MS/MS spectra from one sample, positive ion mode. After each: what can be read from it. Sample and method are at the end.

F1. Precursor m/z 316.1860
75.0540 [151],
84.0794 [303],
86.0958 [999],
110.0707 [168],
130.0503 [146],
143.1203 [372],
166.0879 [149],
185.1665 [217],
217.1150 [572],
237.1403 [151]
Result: Ion formula probably C14H26N3O5+. This scan alone may not settle the call. RT = 1.1 min

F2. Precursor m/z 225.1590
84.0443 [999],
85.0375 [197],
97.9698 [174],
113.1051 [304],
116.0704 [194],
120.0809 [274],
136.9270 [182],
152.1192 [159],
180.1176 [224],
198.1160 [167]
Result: Ion formula probably C12H21N2O2+. This scan alone may not settle the call. Much of the strong signal is not assigned to this ion. RT = 1.4 min

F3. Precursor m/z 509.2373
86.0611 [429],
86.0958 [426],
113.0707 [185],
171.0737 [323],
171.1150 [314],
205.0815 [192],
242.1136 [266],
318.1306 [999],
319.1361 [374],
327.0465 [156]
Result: Small ions: 113.0707 C5H9N2O+, 86.0958 C5H12N+. Often a marker: 86.0958 (leucine or isoleucine immonium); isomers are possible. No confident formula. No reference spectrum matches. RT = 1.5 min

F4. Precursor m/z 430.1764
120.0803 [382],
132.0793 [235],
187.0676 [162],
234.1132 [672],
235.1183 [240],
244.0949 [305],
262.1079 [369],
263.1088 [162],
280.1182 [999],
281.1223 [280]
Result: Small ions: 120.0803 C8H10N+. Often a marker: 120.0803 (phenylalanine immonium); isomers are possible. No confident formula. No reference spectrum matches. RT = 1.5 min

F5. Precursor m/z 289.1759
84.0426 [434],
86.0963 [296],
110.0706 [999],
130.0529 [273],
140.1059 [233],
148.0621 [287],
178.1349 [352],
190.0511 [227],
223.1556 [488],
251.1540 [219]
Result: The ion is C13H25N2O5+. This scan alone may not settle the call. RT = 2.5 min

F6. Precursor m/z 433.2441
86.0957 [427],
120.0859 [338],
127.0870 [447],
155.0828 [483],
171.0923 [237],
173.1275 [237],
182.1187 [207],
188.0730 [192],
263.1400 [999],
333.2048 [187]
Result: Ion formula probably C22H33N4O5+. The call may need more than this one scan. RT = 2.7 min

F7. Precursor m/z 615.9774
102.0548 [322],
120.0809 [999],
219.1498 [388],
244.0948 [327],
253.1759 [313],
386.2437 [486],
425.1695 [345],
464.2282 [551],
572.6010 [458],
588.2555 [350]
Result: Small ions: 120.0809 C8H10N+, 102.0548 C4H8NO2+. Often a marker: 120.0809 (phenylalanine immonium); isomers are possible. No confident formula. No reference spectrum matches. RT = 3.0 min

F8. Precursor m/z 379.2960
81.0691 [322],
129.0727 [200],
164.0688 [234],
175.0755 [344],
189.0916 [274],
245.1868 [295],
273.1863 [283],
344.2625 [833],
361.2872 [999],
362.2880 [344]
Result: Ion formula probably C22H39N2O3+. This scan alone may not settle the call. RT = 4.0 min

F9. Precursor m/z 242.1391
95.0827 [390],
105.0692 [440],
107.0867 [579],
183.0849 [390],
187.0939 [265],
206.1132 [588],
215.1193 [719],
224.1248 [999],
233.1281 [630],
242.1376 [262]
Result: Ion formula probably C12H20NO4+. Much of the strong signal is not assigned to this ion. RT = 4.9 min

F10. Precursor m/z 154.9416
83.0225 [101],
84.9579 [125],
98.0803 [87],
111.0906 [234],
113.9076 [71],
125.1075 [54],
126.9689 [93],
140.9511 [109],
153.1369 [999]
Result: No confident formula. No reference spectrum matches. RT = 5.2 min

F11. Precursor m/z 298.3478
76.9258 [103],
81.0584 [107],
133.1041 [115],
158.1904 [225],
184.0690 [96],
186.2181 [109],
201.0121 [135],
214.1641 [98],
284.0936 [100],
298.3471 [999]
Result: Ion formula probably C20H44N+. RT = 6.1 min

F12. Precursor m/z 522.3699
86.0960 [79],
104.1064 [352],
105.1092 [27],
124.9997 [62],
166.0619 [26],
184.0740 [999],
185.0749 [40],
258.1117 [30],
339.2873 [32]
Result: Small ions: 104.1064 C5H14NO+, 86.0960 C5H12N+. Often a marker: 104.1064 (choline); isomers are possible. No confident formula. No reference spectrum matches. RT = 6.3 min

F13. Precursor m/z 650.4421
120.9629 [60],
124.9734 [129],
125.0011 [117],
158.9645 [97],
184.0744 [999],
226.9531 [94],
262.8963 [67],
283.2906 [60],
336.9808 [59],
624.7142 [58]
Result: A weak lead: PC 25:1;O, C33H64NO9P, [M+H]+. Estimated probability 0.60. RT = 6.8 min.
Peak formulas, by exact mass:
m/z 184.0744 C12H10NO+

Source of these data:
Organism or sample type: Lactobacillus vaginalis
Mass spectrometer: maXis
Time: 72 h anaerobic incubation
Strain: Lactobacillus vaginalis EX336960VC05
Extract: methanol
Method: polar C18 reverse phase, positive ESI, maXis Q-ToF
Medium: fecal culture medium with bile salts
Material: bacterial culture
Study: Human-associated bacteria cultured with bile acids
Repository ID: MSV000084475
